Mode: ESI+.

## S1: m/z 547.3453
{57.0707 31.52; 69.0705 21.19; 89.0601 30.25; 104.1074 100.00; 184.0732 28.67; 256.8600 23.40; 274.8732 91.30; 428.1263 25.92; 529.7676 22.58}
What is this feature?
Composition C26H52NaO10+; not identified further. This ion alone may not settle the call. Retention 1021 s.

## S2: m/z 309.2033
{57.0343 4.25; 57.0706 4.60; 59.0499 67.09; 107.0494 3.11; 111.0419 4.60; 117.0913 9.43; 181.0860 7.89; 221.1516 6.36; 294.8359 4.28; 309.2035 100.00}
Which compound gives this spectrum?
Tentatively 2,2,4-Trimethyl-1,3-pentadienol diisobutyrate, CC(C)C(=O)OCC(C)(C)C(OC(=O)C(C)C)C(C)C (C16H30O4, [M+Na]+). (p = 0.52). Retention 1024 s.
Chance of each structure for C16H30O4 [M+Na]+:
- 2,2,4-Trimethyl-1,3-pentadienol diisobutyrate, CC(C)C(=O)OCC(C)(C)C(OC(=O)C(C)C)C(C)C (52%)
- none of these (48%)
Peaks:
- m/z 57.0343 C3H5O+
- m/z 57.0706 C4H9+
- m/z 59.0499 C3H7O+
- m/z 107.0494 C7H7O+
- m/z 111.0419 C4H8NaO2+
- m/z 117.0913 C6H13O2+
- m/z 221.1516 C12H22NaO2+ loss of C4H8O2
- m/z 309.2035 C16H30NaO4+ (precursor)

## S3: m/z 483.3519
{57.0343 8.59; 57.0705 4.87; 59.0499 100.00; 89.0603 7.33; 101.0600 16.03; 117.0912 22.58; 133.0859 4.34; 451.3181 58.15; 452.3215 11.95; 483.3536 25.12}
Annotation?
Likely PPG (8), CC(O)COC(C)COC(C)COC(C)COC(C)COC(C)COC(C)COC(C)CO or a close isomer (C24H50O9, [M+H]+). Class: Organooxygen compounds. (p = 0.86). Retention 1027 s.
Chance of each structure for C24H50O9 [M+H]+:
- PPG (8), CC(O)COC(C)COC(C)COC(C)COC(C)COC(C)COC(C)COC(C)CO (21%)
- CC(O)COC(C)COC(C)COC(C)COCC(C)OCC(C)OCC(C)OCC(C)O (12%)
- none of these (67%)
Peaks:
- m/z 57.0343 C3H5O+
- m/z 57.0705 C4H9+
- m/z 59.0499 C3H7O+
- m/z 89.0603 C4H9O2+
- m/z 101.0600 C5H9O2+
- m/z 117.0912 C6H13O2+
- m/z 133.0859 C6H13O3+
- m/z 483.3536 C24H51O9+ (precursor)

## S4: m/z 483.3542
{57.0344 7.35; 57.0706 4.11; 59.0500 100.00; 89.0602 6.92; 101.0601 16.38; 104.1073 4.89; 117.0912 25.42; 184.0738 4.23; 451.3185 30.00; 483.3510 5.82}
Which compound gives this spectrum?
Likely PPG (8), CC(O)COC(C)COC(C)COC(C)COC(C)COC(C)COC(C)COC(C)CO or a close isomer (C24H50O9, [M+H]+). Class: Organooxygen compounds. (p = 0.87). Retention 1015 s.
Chance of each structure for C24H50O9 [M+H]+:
- PPG (8), CC(O)COC(C)COC(C)COC(C)COC(C)COC(C)COC(C)COC(C)CO (21%)
- CC(O)COC(C)COC(C)COC(C)COCC(C)OCC(C)OCC(C)OCC(C)O (12%)
- none of these (67%)
Peaks:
- m/z 57.0344 C3H5O+
- m/z 57.0706 C4H9+
- m/z 59.0500 C3H7O+
- m/z 89.0602 C4H9O2+
- m/z 101.0601 C5H9O2+
- m/z 117.0912 C6H13O2+
- m/z 483.3510 C24H51O9+ (precursor)

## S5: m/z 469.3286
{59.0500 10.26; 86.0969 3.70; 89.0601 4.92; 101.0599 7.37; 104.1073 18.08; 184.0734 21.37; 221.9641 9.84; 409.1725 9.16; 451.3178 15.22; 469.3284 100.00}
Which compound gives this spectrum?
Low-mass fragments fit 104.1073 C5H14NO+, 101.0599 C5H9O2+, 89.0601 C4H9O2+, 86.0969 C5H12N+. Retention 1012 s.

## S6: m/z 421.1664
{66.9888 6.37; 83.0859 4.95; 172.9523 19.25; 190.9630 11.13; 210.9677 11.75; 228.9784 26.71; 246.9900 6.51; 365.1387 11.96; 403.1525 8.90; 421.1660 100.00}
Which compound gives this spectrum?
Low-mass fragments fit 83.0859 C6H11+. Retention 1028 s.

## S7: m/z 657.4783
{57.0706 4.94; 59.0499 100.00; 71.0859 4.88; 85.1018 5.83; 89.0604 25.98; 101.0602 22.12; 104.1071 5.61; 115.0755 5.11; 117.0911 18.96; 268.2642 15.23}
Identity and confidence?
Tentatively PPG (11), CC(O)COC(C)COC(C)COC(C)COC(C)COC(C)COC(C)COC(C)COC(C)COC(C)COC(C)CO (C33H68O12, [M+H]+). (p = 0.68). Retention 1029 s.
Chance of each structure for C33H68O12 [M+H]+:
- PPG (11), CC(O)COC(C)COC(C)COC(C)COC(C)COC(C)COC(C)COC(C)COC(C)COC(C)COC(C)CO (68%)
- none of these (32%)
Peaks:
- m/z 57.0706 C4H9+
- m/z 59.0499 C3H7O+
- m/z 71.0859 C5H11+
- m/z 85.1018 C6H13+
- m/z 89.0604 C4H9O2+
- m/z 101.0602 C5H9O2+
- m/z 115.0755 C6H11O2+
- m/z 117.0911 C6H13O2+

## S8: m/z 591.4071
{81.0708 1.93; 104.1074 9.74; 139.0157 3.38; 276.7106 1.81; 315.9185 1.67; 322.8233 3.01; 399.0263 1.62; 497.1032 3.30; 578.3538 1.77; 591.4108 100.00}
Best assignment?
Ion formula probably C29H60NaO10+. This ion alone may not settle the call. Retention 1018 s.

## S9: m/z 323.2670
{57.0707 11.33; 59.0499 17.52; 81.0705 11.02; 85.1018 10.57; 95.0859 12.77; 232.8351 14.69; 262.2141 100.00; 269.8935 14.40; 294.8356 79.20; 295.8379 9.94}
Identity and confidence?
Low-mass fragments fit 95.0859 C7H11+, 85.1018 C6H13+, 81.0705 C6H9+, 59.0499 C3H7O+. Retention 1016 s.

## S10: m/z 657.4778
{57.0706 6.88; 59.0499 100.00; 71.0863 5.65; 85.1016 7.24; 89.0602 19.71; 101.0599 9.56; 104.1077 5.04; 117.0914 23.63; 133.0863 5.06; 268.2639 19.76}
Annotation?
Tentatively PPG (11), CC(O)COC(C)COC(C)COC(C)COC(C)COC(C)COC(C)COC(C)COC(C)COC(C)COC(C)CO (C33H68O12, [M+H]+). Class: Organooxygen compounds. (p = 0.68). Retention 1017 s.
Chance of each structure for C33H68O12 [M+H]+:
- PPG (11), CC(O)COC(C)COC(C)COC(C)COC(C)COC(C)COC(C)COC(C)COC(C)COC(C)COC(C)CO (68%)
- none of these (32%)
Peaks:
- m/z 57.0706 C4H9+
- m/z 59.0499 C3H7O+
- m/z 71.0863 C5H11+
- m/z 85.1016 C6H13+
- m/z 89.0602 C4H9O2+
- m/z 101.0599 C5H9O2+
- m/z 117.0914 C6H13O2+
- m/z 133.0863 C6H13O3+

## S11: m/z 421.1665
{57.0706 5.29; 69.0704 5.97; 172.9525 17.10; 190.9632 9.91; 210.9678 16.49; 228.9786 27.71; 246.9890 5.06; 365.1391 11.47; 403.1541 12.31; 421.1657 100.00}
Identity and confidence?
Low-mass fragments fit 69.0704 C5H9+, 57.0706 C4H9+. Retention 1022 s.

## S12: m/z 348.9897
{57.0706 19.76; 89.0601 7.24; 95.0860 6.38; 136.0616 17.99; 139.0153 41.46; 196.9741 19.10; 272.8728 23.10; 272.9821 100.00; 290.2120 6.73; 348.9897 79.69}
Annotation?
Likely Tris(1-chloro-2-propyl)phosphate, CC(CCl)OP(=O)(OC(C)CCl)OC(C)CCl or a close isomer (C9H18Cl3O4P, [M+Na]+). Class: Organic phosphoric acids and derivatives. (p = 0.81). Retention 1024 s.
Chance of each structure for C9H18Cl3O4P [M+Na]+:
- Tris(1-chloro-2-propyl)phosphate, CC(CCl)OP(=O)(OC(C)CCl)OC(C)CCl (48%)
- Tris(3-chloropropyl) phosphate, O=P(OCCCCl)(OCCCCl)OCCCCl (9%)
- Tris(2-chloropropyl) phosphate, CC(Cl)COP(=O)(OCC(C)Cl)OCC(C)Cl (6%)
- bis(1-chloropropan-2-yl) 2-chloropropyl phosphate, CC(Cl)COP(=O)(OC(C)CCl)OC(C)CCl (5%)
- none of these (32%)
Peaks:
- m/z 57.0706 C4H9+
- m/z 95.0860 C7H11+
- m/z 348.9897 C9H18Cl3NaO4P+ (precursor)

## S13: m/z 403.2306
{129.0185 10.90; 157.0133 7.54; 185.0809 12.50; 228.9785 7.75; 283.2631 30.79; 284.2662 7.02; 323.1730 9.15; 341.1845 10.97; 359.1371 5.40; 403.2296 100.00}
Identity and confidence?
Low-mass fragments fit 129.0185 C5H5O4+. Retention 1016 s.

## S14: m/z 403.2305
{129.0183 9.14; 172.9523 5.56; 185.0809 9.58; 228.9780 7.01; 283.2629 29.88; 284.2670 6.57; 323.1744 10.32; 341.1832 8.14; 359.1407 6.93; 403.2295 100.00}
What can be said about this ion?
Not annotated. Retention 1022 s.

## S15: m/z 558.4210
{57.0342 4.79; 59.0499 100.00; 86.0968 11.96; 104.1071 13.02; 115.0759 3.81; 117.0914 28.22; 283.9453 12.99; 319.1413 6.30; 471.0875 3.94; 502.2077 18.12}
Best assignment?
Tentatively PPG (9), CC(O)COC(C)COC(C)COC(C)COC(C)COC(C)COC(C)COC(C)COC(C)CO (C27H56O10, [M+NH4]+). Class: Organooxygen compounds. (p = 0.55). Retention 1027 s.
Chance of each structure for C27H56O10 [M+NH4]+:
- PPG (9), CC(O)COC(C)COC(C)COC(C)COC(C)COC(C)COC(C)COC(C)COC(C)CO (55%)
- none of these (45%)
Peaks:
- m/z 57.0342 C3H5O+
- m/z 59.0499 C3H7O+
- m/z 117.0914 C6H13O2+

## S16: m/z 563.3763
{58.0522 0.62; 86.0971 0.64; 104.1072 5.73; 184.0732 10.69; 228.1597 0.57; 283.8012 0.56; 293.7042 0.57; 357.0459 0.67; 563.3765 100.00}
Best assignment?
Low-mass fragments fit 104.1072 C5H14NO+, 86.0971 C5H12N+. Retention 1025 s.

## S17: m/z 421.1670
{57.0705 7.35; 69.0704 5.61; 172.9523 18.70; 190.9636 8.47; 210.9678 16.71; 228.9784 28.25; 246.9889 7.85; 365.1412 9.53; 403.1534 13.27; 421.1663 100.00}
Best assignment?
Low-mass fragments fit 69.0704 C5H9+, 57.0705 C4H9+. Retention 1017 s.

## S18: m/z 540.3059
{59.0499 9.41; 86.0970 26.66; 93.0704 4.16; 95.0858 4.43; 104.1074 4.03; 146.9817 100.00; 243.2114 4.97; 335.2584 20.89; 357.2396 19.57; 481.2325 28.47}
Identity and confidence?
Tentatively the lipid LPC 18:3 (C26H48NO7P, [M+Na]+). (p = 0.68). Retention 1022 s.
Peaks:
- m/z 59.0499 C3H7O+
- m/z 86.0970 C5H12N+
- m/z 93.0704 C7H9+
- m/z 95.0858 C7H11+
- m/z 104.1074 C5H14NO+
- m/z 146.9817 C2H5NaO4P+
- m/z 243.2114 C18H27+
- m/z 335.2584 C21H35O3+
- m/z 481.2325 C23H39NaO7P+ loss of C3H9N

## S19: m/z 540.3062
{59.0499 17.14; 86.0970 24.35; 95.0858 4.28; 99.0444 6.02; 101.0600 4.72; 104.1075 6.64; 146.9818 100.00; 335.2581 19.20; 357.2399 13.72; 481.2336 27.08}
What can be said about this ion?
Tentatively the lipid LPC 18:3 (C26H48NO7P, [M+Na]+). (p = 0.68). Retention 1027 s.
Peaks:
- m/z 59.0499 C3H7O+
- m/z 86.0970 C5H12N+
- m/z 95.0858 C7H11+
- m/z 99.0444 C5H7O2+
- m/z 101.0600 C5H9O2+
- m/z 104.1075 C5H14NO+
- m/z 146.9818 C2H5NaO4P+
- m/z 335.2581 C21H35O3+
- m/z 481.2336 C23H39NaO7P+ loss of C3H9N

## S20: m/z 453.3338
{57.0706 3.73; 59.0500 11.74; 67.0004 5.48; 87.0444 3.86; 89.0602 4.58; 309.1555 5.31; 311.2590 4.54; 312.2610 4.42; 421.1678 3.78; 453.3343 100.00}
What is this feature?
Low-mass fragments fit 89.0602 C4H9O2+, 87.0444 C4H7O2+, 57.0706 C4H9+. Retention 1016 s.

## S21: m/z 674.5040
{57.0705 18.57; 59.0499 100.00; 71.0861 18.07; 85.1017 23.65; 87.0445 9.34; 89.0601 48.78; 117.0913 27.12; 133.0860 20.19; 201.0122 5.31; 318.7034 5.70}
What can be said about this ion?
C33H72NO12+; most likely C33H68O12 as [M+NH4]+. No structure assigned. Class: Organooxygen compounds. (p = 0.77). Retention 1027 s.
Peaks:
- m/z 57.0705 C4H9+
- m/z 59.0499 C3H7O+
- m/z 71.0861 C5H11+
- m/z 85.1017 C6H13+
- m/z 87.0445 C4H7O2+
- m/z 89.0601 C4H9O2+
- m/z 117.0913 C6H13O2+
- m/z 133.0860 C6H13O3+

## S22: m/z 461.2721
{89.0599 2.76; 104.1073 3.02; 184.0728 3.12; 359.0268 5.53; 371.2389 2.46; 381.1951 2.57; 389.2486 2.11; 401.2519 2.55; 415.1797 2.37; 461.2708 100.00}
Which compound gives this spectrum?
Neutral losses: C2H4O2 to 401.2519. Low-mass fragments fit 104.1073 C5H14NO+, 89.0599 C4H9O2+. Retention 1013 s.

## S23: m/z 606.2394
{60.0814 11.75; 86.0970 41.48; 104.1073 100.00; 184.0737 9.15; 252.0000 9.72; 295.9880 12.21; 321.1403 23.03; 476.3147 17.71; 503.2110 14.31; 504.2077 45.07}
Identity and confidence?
Low-mass fragments fit 104.1073 C5H14NO+, 86.0970 C5H12N+, 60.0814 C3H10N+. Retention 1013 s.

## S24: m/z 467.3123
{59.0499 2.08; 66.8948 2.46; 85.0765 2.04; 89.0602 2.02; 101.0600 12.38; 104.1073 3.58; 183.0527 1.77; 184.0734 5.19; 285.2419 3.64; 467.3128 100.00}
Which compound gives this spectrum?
Low-mass fragments fit 104.1073 C5H14NO+, 101.0600 C5H9O2+, 89.0602 C4H9O2+, 85.0765 C4H9N2+. Retention 1015 s.

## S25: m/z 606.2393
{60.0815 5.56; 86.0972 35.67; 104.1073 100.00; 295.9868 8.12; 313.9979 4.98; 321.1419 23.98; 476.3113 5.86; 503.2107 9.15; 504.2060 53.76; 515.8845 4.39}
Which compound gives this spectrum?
Low-mass fragments fit 104.1073 C5H14NO+, 86.0972 C5H12N+, 60.0815 C3H10N+. Retention 1025 s.

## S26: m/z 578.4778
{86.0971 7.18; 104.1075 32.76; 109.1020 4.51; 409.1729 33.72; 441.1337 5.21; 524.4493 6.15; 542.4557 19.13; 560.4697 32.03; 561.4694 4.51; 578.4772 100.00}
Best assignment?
Ion formula probably C35H64NO5+. (p = 0.51). Retention 1025 s.
Peaks:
- m/z 86.0971 C5H12N+
- m/z 104.1075 C5H14NO+
- m/z 109.1020 C8H13+
- m/z 524.4493 C35H58NO2+ loss of 3 H2O
- m/z 560.4697 C35H62NO4+ loss of H2O
- m/z 578.4772 C35H64NO5+ (precursor)

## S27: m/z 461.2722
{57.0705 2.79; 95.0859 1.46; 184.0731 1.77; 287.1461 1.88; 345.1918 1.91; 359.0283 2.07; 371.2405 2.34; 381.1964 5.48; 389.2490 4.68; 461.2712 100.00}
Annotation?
Low-mass fragments fit 95.0859 C7H11+, 57.0705 C4H9+. Retention 1027 s.

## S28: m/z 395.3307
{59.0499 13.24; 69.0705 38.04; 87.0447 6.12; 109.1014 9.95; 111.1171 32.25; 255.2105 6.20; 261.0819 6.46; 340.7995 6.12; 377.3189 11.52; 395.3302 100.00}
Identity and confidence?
Ion formula probably C28H43O+. (p = 0.90). Retention 1015 s.
Chance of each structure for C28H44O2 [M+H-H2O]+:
- 25-hydroxyvitamin D2, C=C1CCC(O)CC1=CC=C1CCCC2(C)C1CCC2C(C)C=CC(C)C(C)(C)O (18%)
- C=C1CCC(O)CC1=CC=C1CCCC2(C)C(C(C)C=CCC(C)(C)O)CCC12C (8%)
- none of these (74%)
Peaks:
- m/z 59.0499 C3H7O+
- m/z 69.0705 C5H9+
- m/z 109.1014 C8H13+
- m/z 111.1171 C8H15+
- m/z 255.2105 C19H27+
- m/z 395.3302 C28H43O+ (precursor)

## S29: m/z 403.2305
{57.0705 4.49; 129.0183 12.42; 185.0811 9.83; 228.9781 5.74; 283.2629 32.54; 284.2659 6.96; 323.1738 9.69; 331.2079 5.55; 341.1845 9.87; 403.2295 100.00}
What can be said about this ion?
Low-mass fragments fit 57.0705 C4H9+. Retention 1028 s.

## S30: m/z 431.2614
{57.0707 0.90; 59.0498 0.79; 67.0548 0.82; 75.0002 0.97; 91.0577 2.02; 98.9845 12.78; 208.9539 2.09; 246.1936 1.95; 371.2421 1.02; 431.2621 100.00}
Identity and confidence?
Ion formula probably C20H40NaO8+. This ion alone may not settle the call. (p = 0.81). Retention 1020 s.
Peaks:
- m/z 57.0707 C4H9+
- m/z 59.0498 C3H7O+
- m/z 67.0548 C5H7+
- m/z 371.2421 C18H36NaO6+ loss of C2H4O2
- m/z 431.2621 C20H40NaO8+ (precursor)

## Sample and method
Organism or sample type: Bathymodiolus azoricus
Mass spectrometer: Q Exactive
Preparation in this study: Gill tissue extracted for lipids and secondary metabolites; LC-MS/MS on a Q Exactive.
Run details: material: gill tissue
Dataset: Bathymodiolus comp
Tags: metabolomics
MassIVE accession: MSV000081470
